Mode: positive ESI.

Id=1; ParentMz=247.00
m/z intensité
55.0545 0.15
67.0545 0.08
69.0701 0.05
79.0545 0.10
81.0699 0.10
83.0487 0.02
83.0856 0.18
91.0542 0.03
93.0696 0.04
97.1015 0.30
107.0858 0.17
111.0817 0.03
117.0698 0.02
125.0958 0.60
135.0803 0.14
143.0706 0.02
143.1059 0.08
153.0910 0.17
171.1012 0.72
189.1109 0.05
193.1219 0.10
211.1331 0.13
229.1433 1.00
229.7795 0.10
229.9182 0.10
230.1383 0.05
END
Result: Likely inorganic or metal-containing ion. A better scan would help confirm this. (p = 0.78). It comes off at 526 s.

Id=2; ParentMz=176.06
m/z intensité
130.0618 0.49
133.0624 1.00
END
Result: Likely inorganic or metal-containing ion. A better scan would help confirm this. (p = 0.78). It comes off at 526 s.

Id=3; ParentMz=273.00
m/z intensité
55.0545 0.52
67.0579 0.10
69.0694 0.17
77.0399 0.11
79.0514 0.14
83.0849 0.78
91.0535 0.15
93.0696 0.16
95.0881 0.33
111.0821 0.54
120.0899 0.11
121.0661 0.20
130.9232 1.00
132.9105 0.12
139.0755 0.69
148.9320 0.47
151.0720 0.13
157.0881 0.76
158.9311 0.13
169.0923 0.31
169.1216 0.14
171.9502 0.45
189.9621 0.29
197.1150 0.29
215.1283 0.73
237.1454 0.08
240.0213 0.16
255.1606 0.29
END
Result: Likely inorganic or metal-containing ion. A better scan would help confirm this. (p = 0.78). It comes off at 528 s.

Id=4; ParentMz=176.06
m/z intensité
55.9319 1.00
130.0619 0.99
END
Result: Likely inorganic or metal-containing ion. A better scan would help confirm this. (p = 0.78). It comes off at 531 s.

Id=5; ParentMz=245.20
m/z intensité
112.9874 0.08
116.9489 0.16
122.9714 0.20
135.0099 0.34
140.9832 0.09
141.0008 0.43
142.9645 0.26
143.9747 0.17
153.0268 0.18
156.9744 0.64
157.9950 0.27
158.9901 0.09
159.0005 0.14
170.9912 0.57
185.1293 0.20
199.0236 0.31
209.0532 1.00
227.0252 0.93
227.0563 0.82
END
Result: Likely inorganic or metal-containing ion. A better scan would help confirm this. (p = 0.78). It comes off at 533 s.

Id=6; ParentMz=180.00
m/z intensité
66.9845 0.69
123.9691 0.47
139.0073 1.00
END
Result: Likely inorganic or metal-containing ion. A better scan would help confirm this. (p = 0.78). It comes off at 535 s.

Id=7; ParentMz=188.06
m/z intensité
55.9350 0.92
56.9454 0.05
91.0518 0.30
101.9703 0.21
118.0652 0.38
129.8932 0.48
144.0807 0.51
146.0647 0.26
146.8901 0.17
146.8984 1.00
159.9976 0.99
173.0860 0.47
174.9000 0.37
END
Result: Likely inorganic or metal-containing ion. A better scan would help confirm this. (p = 0.78). It comes off at 539 s.

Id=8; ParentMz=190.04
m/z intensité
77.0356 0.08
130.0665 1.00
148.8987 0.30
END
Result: Likely inorganic or metal-containing ion. A better scan would help confirm this. (p = 0.78). It comes off at 539 s.

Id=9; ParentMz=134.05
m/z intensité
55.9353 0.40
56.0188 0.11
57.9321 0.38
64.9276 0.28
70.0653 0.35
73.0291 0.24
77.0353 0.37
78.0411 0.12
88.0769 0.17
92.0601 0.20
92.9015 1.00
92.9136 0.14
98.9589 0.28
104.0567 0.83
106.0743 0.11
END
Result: Likely inorganic or metal-containing ion. A better scan would help confirm this. (p = 0.78). It comes off at 539 s.

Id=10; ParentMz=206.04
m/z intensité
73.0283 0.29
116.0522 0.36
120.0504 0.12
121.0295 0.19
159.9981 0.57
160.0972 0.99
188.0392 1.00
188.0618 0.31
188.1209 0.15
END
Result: Likely inorganic or metal-containing ion. A better scan would help confirm this. (p = 0.78). It comes off at 542 s.

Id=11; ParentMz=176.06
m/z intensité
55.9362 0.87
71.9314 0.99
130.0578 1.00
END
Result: Likely inorganic or metal-containing ion. A better scan would help confirm this. (p = 0.78). It comes off at 544 s.

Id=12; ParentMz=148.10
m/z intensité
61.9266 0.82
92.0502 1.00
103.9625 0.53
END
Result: Likely inorganic or metal-containing ion. A better scan would help confirm this. (p = 0.78). It comes off at 545 s.

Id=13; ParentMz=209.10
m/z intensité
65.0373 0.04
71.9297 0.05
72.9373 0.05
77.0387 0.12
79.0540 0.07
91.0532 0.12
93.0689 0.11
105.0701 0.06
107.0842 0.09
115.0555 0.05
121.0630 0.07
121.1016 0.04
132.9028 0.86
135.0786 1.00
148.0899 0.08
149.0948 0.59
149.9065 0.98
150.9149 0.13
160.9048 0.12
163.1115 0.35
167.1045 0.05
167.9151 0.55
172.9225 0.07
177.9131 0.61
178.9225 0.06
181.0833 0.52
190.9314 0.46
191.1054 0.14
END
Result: Likely inorganic or metal-containing ion. A better scan would help confirm this. (p = 0.78). It comes off at 546 s.

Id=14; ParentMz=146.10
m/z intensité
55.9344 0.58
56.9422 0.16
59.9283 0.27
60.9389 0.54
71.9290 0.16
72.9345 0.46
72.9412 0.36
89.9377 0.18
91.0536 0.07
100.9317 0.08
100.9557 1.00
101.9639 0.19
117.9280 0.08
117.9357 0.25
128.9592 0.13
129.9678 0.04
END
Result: Likely inorganic or metal-containing ion. (p = 0.80). It comes off at 548 s.

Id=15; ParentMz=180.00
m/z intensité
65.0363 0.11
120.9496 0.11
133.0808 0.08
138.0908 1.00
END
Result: Likely inorganic or metal-containing ion. A better scan would help confirm this. (p = 0.78). It comes off at 548 s.

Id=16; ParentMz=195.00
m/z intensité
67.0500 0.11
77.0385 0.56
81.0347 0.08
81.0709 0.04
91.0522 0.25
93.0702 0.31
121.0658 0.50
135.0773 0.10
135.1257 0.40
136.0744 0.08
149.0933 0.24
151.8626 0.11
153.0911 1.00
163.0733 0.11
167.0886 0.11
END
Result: Unassigned. It comes off at 549 s.

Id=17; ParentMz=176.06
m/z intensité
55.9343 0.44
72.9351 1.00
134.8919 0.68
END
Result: Likely inorganic or metal-containing ion. A better scan would help confirm this. (p = 0.78). It comes off at 549 s.

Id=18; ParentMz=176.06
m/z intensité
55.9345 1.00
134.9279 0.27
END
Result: Likely inorganic or metal-containing ion. A better scan would help confirm this. (p = 0.78). It comes off at 552 s.

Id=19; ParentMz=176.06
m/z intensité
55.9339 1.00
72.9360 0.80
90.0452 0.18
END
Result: Likely inorganic or metal-containing ion. A better scan would help confirm this. (p = 0.78). It comes off at 555 s.

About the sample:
Organism or sample type: Mus musculus
Mass spectrometer: ABI Sciex 5600 TripleTOF
Preparation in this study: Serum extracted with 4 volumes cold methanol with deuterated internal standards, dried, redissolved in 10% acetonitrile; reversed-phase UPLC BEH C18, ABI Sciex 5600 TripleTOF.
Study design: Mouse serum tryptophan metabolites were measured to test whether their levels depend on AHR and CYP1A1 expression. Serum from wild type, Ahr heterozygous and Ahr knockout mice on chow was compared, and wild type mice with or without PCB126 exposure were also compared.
Run details: genotype: Ahr knockout (Ahr-/-); treatment: none (chow diet); material: serum; chromatography: Reversed phase; ACQUITY UPLC BEH C18 (100 x 2.1mm,1.7um)
Study: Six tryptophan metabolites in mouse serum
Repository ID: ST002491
